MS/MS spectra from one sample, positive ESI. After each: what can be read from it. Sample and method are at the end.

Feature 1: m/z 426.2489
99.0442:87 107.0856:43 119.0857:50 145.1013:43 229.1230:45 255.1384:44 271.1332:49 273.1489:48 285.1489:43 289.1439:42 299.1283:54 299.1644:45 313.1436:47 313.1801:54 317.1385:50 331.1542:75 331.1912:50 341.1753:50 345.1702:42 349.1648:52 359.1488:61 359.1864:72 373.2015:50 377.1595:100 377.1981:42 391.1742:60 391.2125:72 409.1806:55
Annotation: Ion C22H36NO7+, likely [M+NH4]+ of C22H32O7; structure open. RT 8.7 min.
Peaks: 99.0442 C5H7O2+; 107.0856 C8H11+; 119.0857 C9H11+; 145.1013 C11H13+; 229.1230 C15H17O2+; 299.1644 C19H23O3+; 313.1436 C19H21O4+; 313.1801 C20H25O3+; 331.1542 C19H23O5+; 331.1912 C20H27O4+; 341.1753 C21H25O4+; 345.1702 C20H25O5+; 349.1648 C19H25O6+; 359.1864 C21H27O5+; 373.2015 C22H29O5+; 391.2125 C22H31O6+

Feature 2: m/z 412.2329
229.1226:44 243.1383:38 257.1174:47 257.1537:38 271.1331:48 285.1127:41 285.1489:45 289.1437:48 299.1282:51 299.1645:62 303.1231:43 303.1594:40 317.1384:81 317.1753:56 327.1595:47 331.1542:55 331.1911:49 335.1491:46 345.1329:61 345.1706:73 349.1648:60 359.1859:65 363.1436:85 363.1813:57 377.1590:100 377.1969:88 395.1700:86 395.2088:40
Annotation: Ion C21H34NO7+, likely [M+NH4]+ of C21H30O7; structure open. RT 7.7 min.
Peaks: 285.1489 C18H21O3+; 299.1282 C18H19O4+; 299.1645 C19H23O3+; 303.1594 C18H23O4+; 317.1384 C18H21O5+; 317.1753 C19H25O4+; 327.1595 C20H23O4+; 331.1542 C19H23O5+; 331.1911 C20H27O4+; 335.1491 C18H23O6+; 345.1706 C20H25O5+; 349.1648 C19H25O6+; 359.1859 C21H27O5+; 363.1813 C20H27O6+; 377.1969 C21H29O6+

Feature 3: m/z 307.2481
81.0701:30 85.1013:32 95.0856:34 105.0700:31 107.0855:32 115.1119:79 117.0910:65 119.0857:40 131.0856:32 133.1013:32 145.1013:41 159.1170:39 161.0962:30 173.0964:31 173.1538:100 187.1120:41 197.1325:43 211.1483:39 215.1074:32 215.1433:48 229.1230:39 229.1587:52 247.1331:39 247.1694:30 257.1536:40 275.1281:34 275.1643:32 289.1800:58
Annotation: Ion C16H35O5+, likely [M+H]+ of C16H34O5; structure open. RT 9.2 min.

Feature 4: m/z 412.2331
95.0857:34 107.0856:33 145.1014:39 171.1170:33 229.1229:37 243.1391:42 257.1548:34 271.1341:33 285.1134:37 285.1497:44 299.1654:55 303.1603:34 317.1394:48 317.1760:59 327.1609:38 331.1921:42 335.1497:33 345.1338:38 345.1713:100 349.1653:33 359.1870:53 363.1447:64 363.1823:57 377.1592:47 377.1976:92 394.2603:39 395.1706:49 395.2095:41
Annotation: Ion C21H34NO7+, likely [M+NH4]+ of C21H30O7; structure open. RT 8.2 min.
Peaks: 95.0857 C7H11+; 107.0856 C8H11+; 145.1014 C11H13+; 171.1170 C13H15+; 285.1497 C18H21O3+; 299.1654 C19H23O3+; 303.1603 C18H23O4+; 317.1394 C18H21O5+; 317.1760 C19H25O4+; 335.1497 C18H23O6+; 349.1653 C19H25O6+; 377.1976 C21H29O6+

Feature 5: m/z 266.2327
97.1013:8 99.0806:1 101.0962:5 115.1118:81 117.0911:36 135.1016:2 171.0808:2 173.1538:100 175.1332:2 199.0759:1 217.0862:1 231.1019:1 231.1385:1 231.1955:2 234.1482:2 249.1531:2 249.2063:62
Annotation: [M+NH4]+ of C13H28O4, probably Tri(propylene glycol) butyl ether, CCCCOCC(C)OCC(C)OCC(C)O. Likely class: Organooxygen compounds. RT 8.2 min.
Peaks: 97.1013 C7H13+; 101.0962 C6H13O+; 115.1118 C7H15O+ (*C(C)COCCCC); 117.0911 C6H13O2+ (*CC(C)OCC(C)O); 173.1538 C10H21O2+ (*C(C)COC(C)COCCCC); 249.2063 C13H29O4+
Ranked candidates for C13H28O4 [M+NH4]+: Tri(propylene glycol) butyl ether, CCCCOCC(C)OCC(C)OCC(C)O (0.71); 3-[3-(3-butoxypropoxy)propoxy]propan-1-ol, CCCCOCCCOCCCOCCCO (0.08); other (0.21)

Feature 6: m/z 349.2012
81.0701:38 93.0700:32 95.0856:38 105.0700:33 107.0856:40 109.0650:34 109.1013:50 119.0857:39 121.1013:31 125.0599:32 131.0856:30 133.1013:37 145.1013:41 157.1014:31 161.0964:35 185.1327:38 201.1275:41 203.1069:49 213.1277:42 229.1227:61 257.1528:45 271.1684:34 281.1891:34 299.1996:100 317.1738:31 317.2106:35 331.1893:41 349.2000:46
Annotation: Ion C20H29O5+, likely [M+H]+ of C20H28O5; structure open. RT 9.5 min.
Peaks: 81.0701 C6H9+; 93.0700 C7H9+; 95.0856 C7H11+; 105.0700 C8H9+; 107.0856 C8H11+; 109.0650 C7H9O+; 109.1013 C8H13+; 119.0857 C9H11+; 121.1013 C9H13+; 125.0599 C7H9O2+; 131.0856 C10H11+; 133.1013 C10H13+; 145.1013 C11H13+; 157.1014 C12H13+; 161.0964 C11H13O+; 185.1327 C14H17+; 201.1275 C14H17O+; 203.1069 C13H15O2+; 213.1277 C15H17O+; 229.1227 C15H17O2+; 349.2000 C20H29O5+ precursor
Ranked candidates for C20H28O5 [M+H]+: CC(C)C12C=C3C(O)CC4C5(C)CCC(OC5=O)C4(C)C3(CC1)OO2 (0.06); CC1=CCCC2(C)OC2CCC(C)(OO)C=C2OC(=O)C(C)=C2CC1 (0.05); C=C1CCC2OC2(C)CCC2=C(C)C(=O)OC2C=C(C)CCC1OO (0.03); other (0.86)

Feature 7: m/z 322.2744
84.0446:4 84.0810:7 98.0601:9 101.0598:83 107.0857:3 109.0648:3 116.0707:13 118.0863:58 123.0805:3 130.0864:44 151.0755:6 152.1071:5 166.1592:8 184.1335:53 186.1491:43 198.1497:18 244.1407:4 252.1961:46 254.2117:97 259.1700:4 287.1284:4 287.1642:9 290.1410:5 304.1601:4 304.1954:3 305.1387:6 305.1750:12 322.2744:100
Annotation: Ion C20H36NO2+, likely [M+H]+ of C20H35NO2; structure open. RT 7.7 min.
Peaks: 84.0446 C4H6NO+; 84.0810 C5H10N+; 98.0601 C5H8NO+; 101.0598 C5H9O2+; 116.0707 C5H10NO2+; 118.0863 C5H12NO2+; 130.0864 C6H12NO2+; 151.0755 C9H11O2+; 152.1071 C9H14NO+; 166.1592 C11H20N+; 184.1335 C10H18NO2+; 186.1491 C10H20NO2+; 198.1497 C11H20NO2+; 252.1961 C15H26NO2+; 254.2117 C15H28NO2+; 322.2744 C20H36NO2+ precursor

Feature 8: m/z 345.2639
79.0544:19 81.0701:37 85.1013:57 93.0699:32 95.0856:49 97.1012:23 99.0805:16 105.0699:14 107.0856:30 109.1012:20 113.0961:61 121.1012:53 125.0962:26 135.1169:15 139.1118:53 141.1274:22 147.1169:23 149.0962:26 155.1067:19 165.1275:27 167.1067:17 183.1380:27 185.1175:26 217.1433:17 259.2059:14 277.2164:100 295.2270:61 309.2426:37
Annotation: A weak lead: FA 18:1;O3 methyl ester, C19H36O5, [M+H]+. RT 9.7 min.
Peaks: 79.0544 C6H7+; 81.0701 C6H9+; 85.1013 C6H13+; 93.0699 C7H9+; 95.0856 C7H11+; 97.1012 C7H13+; 99.0805 C6H11O+; 105.0699 C8H9+; 107.0856 C8H11+; 109.1012 C8H13+; 113.0961 C7H13O+; 121.1012 C9H13+; 125.0962 C8H13O+; 135.1169 C10H15+; 139.1118 C9H15O+; 141.1274 C9H17O+; 147.1169 C11H15+; 149.0962 C10H13O+; 155.1067 C9H15O2+; 165.1275 C11H17O+; 167.1067 C10H15O2+; 183.1380 C11H19O2+; 185.1175 C10H17O3+; 217.1433 C11H21O4+; 259.2059 C18H27O+; 277.2164 C18H29O2+; 295.2270 C18H31O3+; 309.2426 C19H33O3+

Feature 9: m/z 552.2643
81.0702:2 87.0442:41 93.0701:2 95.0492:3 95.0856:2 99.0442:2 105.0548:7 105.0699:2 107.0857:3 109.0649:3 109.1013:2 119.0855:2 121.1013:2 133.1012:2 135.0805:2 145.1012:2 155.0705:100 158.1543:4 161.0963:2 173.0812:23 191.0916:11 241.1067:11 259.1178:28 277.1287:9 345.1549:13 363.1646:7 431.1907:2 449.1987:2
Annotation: [M+NH4]+ of C24H38O13, probably CC(O)CC(=O)OC(C)CC(=O)OC(C)CC(=O)OC(C)CC(=O)OC(C)CC(=O)OC(C)CC(=O)O. Likely class: Carboxylic acids and derivatives. RT 8.2 min.
Peaks: 87.0442 C4H7O2+; 105.0548 C4H9O3+; 155.0705 C8H11O3+; 173.0812 C8H13O4+; 191.0916 C8H15O5+; 241.1067 C12H17O5+; 259.1178 C12H19O6+; 277.1287 C12H21O7+; 345.1549 C16H25O8+; 363.1646 C16H27O9+
Ranked candidates for C24H38O13 [M+NH4]+: CC(O)CC(=O)OC(C)CC(=O)OC(C)CC(=O)OC(C)CC(=O)OC(C)CC(=O)OC(C)CC(=O)O (0.75); other (0.25)

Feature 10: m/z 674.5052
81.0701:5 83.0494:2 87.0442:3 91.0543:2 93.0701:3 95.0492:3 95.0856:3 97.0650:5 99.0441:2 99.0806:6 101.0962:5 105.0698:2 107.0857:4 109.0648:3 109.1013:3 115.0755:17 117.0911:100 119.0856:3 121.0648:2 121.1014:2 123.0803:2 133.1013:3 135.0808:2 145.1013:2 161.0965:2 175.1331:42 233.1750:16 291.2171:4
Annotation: Tentatively PPG (11), CC(O)COC(C)COC(C)COC(C)COC(C)COC(C)COC(C)COC(C)COC(C)COC(C)COC(C)CO (C33H68O12, [M+NH4]+). Likely class: Organooxygen compounds. RT 9.7 min.
Peaks: 81.0701 C6H9+; 97.0650 C6H9O+; 99.0806 C6H11O+; 101.0962 C6H13O+; 115.0755 C6H11O2+; 117.0911 C6H13O2+; 175.1331 C9H19O3+; 233.1750 C12H25O4+
Ranked candidates for C33H68O12 [M+NH4]+: PPG (11), CC(O)COC(C)COC(C)COC(C)COC(C)COC(C)COC(C)COC(C)COC(C)COC(C)COC(C)CO (0.68); other (0.32)

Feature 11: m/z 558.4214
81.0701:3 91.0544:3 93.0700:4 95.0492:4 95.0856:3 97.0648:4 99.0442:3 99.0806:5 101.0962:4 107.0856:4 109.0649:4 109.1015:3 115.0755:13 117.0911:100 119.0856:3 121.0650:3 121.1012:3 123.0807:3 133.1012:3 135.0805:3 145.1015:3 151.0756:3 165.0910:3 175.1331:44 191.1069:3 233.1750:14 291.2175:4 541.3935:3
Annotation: Tentatively PPG (9), CC(O)COC(C)COC(C)COC(C)COC(C)COC(C)COC(C)COC(C)COC(C)CO (C27H56O10, [M+NH4]+). RT 8.5 min.
Peaks: 97.0648 C6H9O+; 99.0806 C6H11O+; 107.0856 C8H11+; 115.0755 C6H11O2+; 117.0911 C6H13O2+; 175.1331 C9H19O3+; 233.1750 C12H25O4+
Ranked candidates for C27H56O10 [M+NH4]+: PPG (9), CC(O)COC(C)COC(C)COC(C)COC(C)COC(C)COC(C)COC(C)COC(C)CO (0.64); other (0.36)

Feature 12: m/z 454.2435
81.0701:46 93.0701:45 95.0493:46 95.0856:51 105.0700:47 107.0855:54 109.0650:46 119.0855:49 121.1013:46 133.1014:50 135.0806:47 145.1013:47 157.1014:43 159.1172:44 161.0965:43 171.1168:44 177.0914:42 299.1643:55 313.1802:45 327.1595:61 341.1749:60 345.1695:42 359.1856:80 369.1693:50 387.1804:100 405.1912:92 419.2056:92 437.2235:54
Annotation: Composition C23H36NO8+; not identified further. This scan alone may not settle the call. RT 8.8 min.
Peaks: 81.0701 C6H9+; 93.0701 C7H9+; 95.0493 C6H7O+; 95.0856 C7H11+; 105.0700 C8H9+; 107.0855 C8H11+; 109.0650 C7H9O+; 119.0855 C9H11+; 121.1013 C9H13+; 133.1014 C10H13+; 135.0806 C9H11O+; 145.1013 C11H13+; 157.1014 C12H13+; 159.1172 C12H15+; 161.0965 C11H13O+; 171.1168 C13H15+; 177.0914 C11H13O2+; 313.1802 C20H25O3+; 327.1595 C20H23O4+; 341.1749 C21H25O4+; 345.1695 C20H25O5+; 359.1856 C21H27O5+; 369.1693 C22H25O5+; 387.1804 C22H27O6+; 405.1912 C22H29O7+; 419.2056 C23H31O7+

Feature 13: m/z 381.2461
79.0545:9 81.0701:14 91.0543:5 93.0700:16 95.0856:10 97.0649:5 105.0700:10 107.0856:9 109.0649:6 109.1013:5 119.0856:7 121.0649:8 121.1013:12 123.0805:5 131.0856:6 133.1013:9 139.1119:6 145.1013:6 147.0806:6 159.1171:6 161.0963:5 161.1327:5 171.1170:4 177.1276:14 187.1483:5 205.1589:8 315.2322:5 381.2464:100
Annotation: Tentative formulas, best first: C22H37O3S+ (score 0.51, explains 100%). Assuming C22H37O3S+: main product ions: 315.2322 C21H31O2+, 205.1589 C14H21O+, 187.1483 C14H19+, 177.1276 C12H17O+, 171.1170 C13H15+, 161.1327 C12H17+, 161.0963 C11H13O+, 159.1171 C12H15+, 147.0806 C10H11O+, 145.1013 C11H13+, 139.1119 C9H15O+, 133.1013 C10H13+, 131.0856 C10H11+, 123.0805 C8H11O+, 121.1013 C9H13+, 121.0649 C8H9O+, 119.0856 C9H11+, 109.1013 C8H13+, 109.0649 C7H9O+, 107.0856 C8H11+, 105.0700 C8H9+, 97.0649 C6H9O+, 95.0856 C7H11+, 93.0700 C7H9+, 91.0543 C7H7+, 81.0701 C6H9+, 79.0545 C6H7+. RT 8.0 min.

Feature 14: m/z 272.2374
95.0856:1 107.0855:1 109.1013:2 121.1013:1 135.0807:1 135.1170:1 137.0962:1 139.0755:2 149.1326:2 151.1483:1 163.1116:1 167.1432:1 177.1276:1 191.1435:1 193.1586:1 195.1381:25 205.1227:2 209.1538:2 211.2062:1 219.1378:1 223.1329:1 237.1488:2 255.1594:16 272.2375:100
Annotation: Fragments with one fitting formula: 151.1483 C11H19+, 149.1326 C11H17+, 109.1013 C8H13+. RT 8.6 min.

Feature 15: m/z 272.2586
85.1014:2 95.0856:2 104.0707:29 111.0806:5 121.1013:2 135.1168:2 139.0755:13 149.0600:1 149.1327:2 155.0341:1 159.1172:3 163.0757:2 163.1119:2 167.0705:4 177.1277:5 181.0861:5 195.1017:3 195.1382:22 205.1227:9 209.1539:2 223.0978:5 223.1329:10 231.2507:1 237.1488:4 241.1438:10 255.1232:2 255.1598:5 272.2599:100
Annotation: Ion C16H34NO2+, likely [M+H]+ of C16H33NO2; structure open. RT 9.2 min.

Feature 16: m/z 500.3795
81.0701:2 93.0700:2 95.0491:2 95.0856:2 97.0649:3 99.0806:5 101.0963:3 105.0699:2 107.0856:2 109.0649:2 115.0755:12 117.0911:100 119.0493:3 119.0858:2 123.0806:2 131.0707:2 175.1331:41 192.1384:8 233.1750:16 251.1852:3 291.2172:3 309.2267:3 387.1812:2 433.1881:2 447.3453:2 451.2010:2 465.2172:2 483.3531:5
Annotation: [M+NH4]+ of C24H50O9, probably PPG (8), CC(O)COC(C)COC(C)COC(C)COC(C)COC(C)COC(C)COC(C)CO. Likely class: Organooxygen compounds. RT 7.9 min.
Peaks: 99.0806 C6H11O+; 115.0755 C6H11O2+; 117.0911 C6H13O2+; 175.1331 C9H19O3+; 192.1384 C12H18NO+; 233.1750 C12H25O4+; 483.3531 C24H51O9+
Ranked candidates for C24H50O9 [M+NH4]+: PPG (8), CC(O)COC(C)COC(C)COC(C)COC(C)COC(C)COC(C)COC(C)CO (0.75); OCCCOCCCOCCCOCCCOCCCOCCCOCCCOCCCO (0.05); CC(O)COC(C)COC(C)COC(C)COCC(C)OCC(C)OCC(C)OCC(C)O (0.04); other (0.16)

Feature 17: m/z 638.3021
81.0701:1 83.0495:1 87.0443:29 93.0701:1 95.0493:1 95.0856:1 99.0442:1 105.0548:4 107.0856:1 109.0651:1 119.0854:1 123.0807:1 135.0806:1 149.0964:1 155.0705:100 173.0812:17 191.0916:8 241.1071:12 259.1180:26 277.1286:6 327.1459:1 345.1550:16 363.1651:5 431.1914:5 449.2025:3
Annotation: [M+NH4]+ of C28H44O15, probably CC(O)CC(=O)OC(C)CC(=O)OC(C)CC(=O)OC(C)CC(=O)OC(C)CC(=O)OC(C)CC(=O)OC(C)CC(=O)O. RT 8.9 min.
Peaks: 87.0443 C4H7O2+; 105.0548 C4H9O3+; 155.0705 C8H11O3+; 173.0812 C8H13O4+; 191.0916 C8H15O5+; 241.1071 C12H17O5+; 259.1180 C12H19O6+; 277.1286 C12H21O7+; 345.1550 C16H25O8+; 363.1651 C16H27O9+; 431.1914 C20H31O10+
Ranked candidates for C28H44O15 [M+NH4]+: CC(O)CC(=O)OC(C)CC(=O)OC(C)CC(=O)OC(C)CC(=O)OC(C)CC(=O)OC(C)CC(=O)OC(C)CC(=O)O (0.75); other (0.25)

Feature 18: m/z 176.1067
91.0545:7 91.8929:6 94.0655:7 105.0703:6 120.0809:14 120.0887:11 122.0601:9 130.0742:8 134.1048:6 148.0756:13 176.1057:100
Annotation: Tentative composition C11H14NO+. This scan alone may not settle the call. RT 7.9 min.
Peaks: 91.0545 C7H7+; 94.0655 C6H8N+; 105.0703 C8H9+; 120.0809 C8H10N+; 122.0601 C7H8NO+; 148.0756 C9H10NO+; 176.1057 C11H14NO+ precursor

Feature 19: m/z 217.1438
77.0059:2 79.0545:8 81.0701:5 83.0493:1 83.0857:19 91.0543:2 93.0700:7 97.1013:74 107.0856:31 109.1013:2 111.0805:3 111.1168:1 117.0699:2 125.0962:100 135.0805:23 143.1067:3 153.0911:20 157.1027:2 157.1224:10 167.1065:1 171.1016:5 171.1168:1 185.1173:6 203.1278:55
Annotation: [M+H]+ of C11H20O4, probably Dimethyl azelate, COC(=O)CCCCCCCC(=O)OC. Likely class: Fatty Acyls. RT 9.4 min.
Peaks: 79.0545 C6H7+; 81.0701 C6H9+; 83.0857 C6H11+; 93.0700 C7H9+; 97.1013 C7H13+; 107.0856 C8H11+; 125.0962 C8H13O+; 135.0805 C9H11O+; 153.0911 C9H13O2+; 157.1224 C9H17O2+ (*CCCCCCCC(=O)OC); 171.1016 C9H15O3+; 185.1173 C10H17O3+; 203.1278 C10H19O4+
Ranked candidates for C11H20O4 [M+H]+: Dimethyl azelate, COC(=O)CCCCCCCC(=O)OC (0.71); 10-Methoxy-10-oxodecanoic acid, COC(=O)CCCCCCCCC(=O)O (0.04); other (0.25)

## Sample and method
Source given for the study: environmental samples
Instrument: Q Exactive
Study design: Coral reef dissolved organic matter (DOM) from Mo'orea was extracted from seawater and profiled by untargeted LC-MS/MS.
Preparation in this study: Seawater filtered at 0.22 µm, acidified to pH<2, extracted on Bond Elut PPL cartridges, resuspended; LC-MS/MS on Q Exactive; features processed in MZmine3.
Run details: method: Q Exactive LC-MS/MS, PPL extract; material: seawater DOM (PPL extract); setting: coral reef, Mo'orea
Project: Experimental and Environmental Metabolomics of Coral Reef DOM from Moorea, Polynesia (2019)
